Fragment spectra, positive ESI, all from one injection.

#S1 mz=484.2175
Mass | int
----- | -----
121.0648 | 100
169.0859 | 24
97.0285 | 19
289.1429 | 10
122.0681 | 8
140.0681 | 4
Small ions: 97.0285 C5H5O2+. No confident formula. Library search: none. Elutes at 3.0 min.

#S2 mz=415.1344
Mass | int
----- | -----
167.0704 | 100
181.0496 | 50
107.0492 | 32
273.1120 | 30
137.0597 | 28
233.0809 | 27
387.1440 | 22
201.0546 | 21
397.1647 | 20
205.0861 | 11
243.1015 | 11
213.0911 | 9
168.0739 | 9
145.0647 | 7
Ion formula probably C29H19O3+. May be an in-source fragment. Elutes at 3.0 min.

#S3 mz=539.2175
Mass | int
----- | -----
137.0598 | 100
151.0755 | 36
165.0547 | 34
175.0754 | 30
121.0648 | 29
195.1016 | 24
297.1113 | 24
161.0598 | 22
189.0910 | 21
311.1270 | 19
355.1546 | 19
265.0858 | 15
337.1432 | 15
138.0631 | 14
Ion formula probably C30H33O9+. What was isolated is the M+2 isotope of that ion. Confidence 0.57. Elutes at 3.1 min.

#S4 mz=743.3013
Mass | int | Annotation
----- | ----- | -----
383.1470 | 100 | 
384.1497 | 22 | 
167.0705 | 21 | C9H11O3+
137.0596 | 17 | 
165.0552 | 9 | C9H9O3+
323.0918 | 8 | C19H15O5+
121.0646 | 8 | 
355.1174 | 7 | C20H19O6+
153.0543 | 7 | C8H9O3+
151.0392 | 6 | C8H7O3+
383.1983 | 6 | C25H28NaO2+
131.0489 | 5 | C9H7O+
107.0490 | 4 | C7H7O+
191.0703 | 4 | C11H11O3+
Likely formula C20H24O6 ([2M+Na]+, ion C40H48NaO12+). This ion alone may not settle the call. Confidence 0.78. Elutes at 3.1 min.

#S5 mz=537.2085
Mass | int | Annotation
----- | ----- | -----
137.0597 | 100 | 
151.0390 | 13 | C8H7O3+
347.1280 | 10 | C22H19O4+
138.0632 | 9 | 
131.0492 | 8 | C9H7O+
161.0599 | 8 | C10H9O2+
175.0756 | 7 | C11H11O2+
147.0442 | 7 | C9H7O2+
187.0753 | 7 | C12H11O2+
151.0754 | 7 | C9H11O2+
309.1110 | 7 | C19H17O4+
121.0649 | 6 | 
163.0753 | 5 | C10H11O2+
189.0910 | 5 | C12H13O2+
Likely formula C30H32O9 ([M+H]+, ion C30H33O9+). Confidence 0.73. Elutes at 3.1 min.

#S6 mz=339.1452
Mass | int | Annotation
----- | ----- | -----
153.0911 | 100 | C9H13O2+
293.1379 | 28 | C16H21O5+ (CH2O2 lost)
135.0804 | 15 | C9H11O+
107.0856 | 15 | C8H11+
154.0944 | 9 | 
121.0648 | 9 | 
177.0547 | 8 | C10H9O3+
247.1328 | 7 | C15H19O3+ (C2H4O4 lost)
275.1278 | 7 | C16H19O4+ (CH2O2 + H2O lost)
215.1069 | 6 | C14H15O2+
323.1488 | 6 | 
109.1013 | 5 | C8H13+
294.1412 | 5 | 
229.1224 | 5 | C15H17O2+
Likely formula C17H22O7 ([M+H]+, ion C17H23O7+). Confidence 0.88. Elutes at 3.1 min.

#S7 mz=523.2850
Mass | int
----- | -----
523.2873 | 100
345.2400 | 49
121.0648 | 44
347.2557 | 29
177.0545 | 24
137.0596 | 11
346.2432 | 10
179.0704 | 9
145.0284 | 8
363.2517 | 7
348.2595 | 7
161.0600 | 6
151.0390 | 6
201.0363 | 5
No confident formula. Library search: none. Elutes at 3.3 min.

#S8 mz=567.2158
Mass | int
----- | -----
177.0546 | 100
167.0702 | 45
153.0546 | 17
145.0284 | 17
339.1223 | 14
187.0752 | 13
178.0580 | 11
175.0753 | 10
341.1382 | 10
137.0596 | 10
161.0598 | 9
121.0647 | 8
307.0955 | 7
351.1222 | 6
Small ions: 153.0546 C8H9O3+. Tentative formulas, best first: C30H35N2O7S+ (score 0.09, explains 100%). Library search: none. Elutes at 3.3 min.

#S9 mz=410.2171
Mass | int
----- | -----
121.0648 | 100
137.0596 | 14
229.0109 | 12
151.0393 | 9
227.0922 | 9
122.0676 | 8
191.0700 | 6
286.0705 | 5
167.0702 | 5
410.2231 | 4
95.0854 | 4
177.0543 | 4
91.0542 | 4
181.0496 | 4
Tentative formulas, best first: C21H32NO7+ (score 0.63, explains 84%). Under C21H32NO7+: assigned ions: 227.0922 C11H15O5+, 191.0700 C11H11O3+, 167.0702 C9H11O3+, 151.0393 C8H7O3+, 95.0854 C7H11+. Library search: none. Elutes at 3.3 min.

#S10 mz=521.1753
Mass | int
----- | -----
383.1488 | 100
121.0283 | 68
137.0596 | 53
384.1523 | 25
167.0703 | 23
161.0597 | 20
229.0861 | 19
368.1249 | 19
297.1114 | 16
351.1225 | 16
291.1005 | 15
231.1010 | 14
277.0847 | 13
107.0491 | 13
Small ions: 107.0491 C7H7O+. Tentative formulas, best first: C24H29N2O11+ (score 0.42, explains 97%). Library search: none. Elutes at 3.5 min.

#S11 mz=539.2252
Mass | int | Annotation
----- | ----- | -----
137.0596 | 100 | 
121.0647 | 60 | 
151.0753 | 30 | C9H11O2+
167.0703 | 29 | C9H11O3+
297.1114 | 26 | C18H17O4+
195.1014 | 21 | C11H15O3+
175.0751 | 16 | C11H11O2+
121.0284 | 15 | C7H5O2+
131.0491 | 15 | C9H7O+
151.0394 | 14 | C8H7O3+
161.0598 | 14 | C10H9O2+
138.0631 | 14 | 
265.0858 | 14 | C17H13O3+
311.1270 | 13 | C19H19O4+
Ion formula probably C30H35O9+. Confidence 0.55. Elutes at 3.5 min.

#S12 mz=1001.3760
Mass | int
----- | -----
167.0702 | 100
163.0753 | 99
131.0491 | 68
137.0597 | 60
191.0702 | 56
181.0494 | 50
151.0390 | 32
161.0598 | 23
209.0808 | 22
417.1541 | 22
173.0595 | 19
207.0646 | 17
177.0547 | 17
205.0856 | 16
No confident formula. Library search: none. Elutes at 3.7 min.

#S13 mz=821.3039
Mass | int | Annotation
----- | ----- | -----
181.0494 | 100 | C9H9O4+
167.0702 | 80 | C9H11O3+
191.0701 | 66 | C11H11O3+
137.0596 | 43 | 
207.0649 | 22 | C11H11O4+
237.0750 | 19 | C12H13O5+
173.0597 | 19 | C11H9O2+
355.1174 | 18 | C20H19O6+
192.0773 | 18 | C11H12O3+•
209.0807 | 17 | C11H13O4+
385.1275 | 16 | C21H21O7+
417.1535 | 13 | C22H25O8+
205.0857 | 13 | C12H13O3+
219.0649 | 12 | C12H11O4+
Ion formula probably C43H49O16+. Confidence 0.78. Elutes at 3.8 min.

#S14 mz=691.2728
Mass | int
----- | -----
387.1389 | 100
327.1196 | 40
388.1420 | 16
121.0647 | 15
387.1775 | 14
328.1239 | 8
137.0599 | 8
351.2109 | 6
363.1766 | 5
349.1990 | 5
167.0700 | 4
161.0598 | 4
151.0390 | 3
Ion formula probably C36H44NaO12+. Elutes at 3.8 min.

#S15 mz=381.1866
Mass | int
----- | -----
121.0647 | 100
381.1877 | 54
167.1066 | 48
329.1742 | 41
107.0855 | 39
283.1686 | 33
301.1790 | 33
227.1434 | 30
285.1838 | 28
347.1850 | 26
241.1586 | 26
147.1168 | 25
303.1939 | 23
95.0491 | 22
Small ions: 147.1168 C11H15+, 107.0855 C8H11+, 95.0491 C6H7O+. No confident formula. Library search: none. Elutes at 3.8 min.

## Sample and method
Sample origin: Mus musculus
MS platform: Q Exactive
Preparation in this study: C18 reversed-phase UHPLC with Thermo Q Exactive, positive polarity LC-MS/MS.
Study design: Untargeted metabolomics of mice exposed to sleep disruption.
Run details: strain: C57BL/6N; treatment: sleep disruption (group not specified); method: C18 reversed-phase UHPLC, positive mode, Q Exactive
Title: ONR MouseStudy
Keywords: Sleep disruption
MassIVE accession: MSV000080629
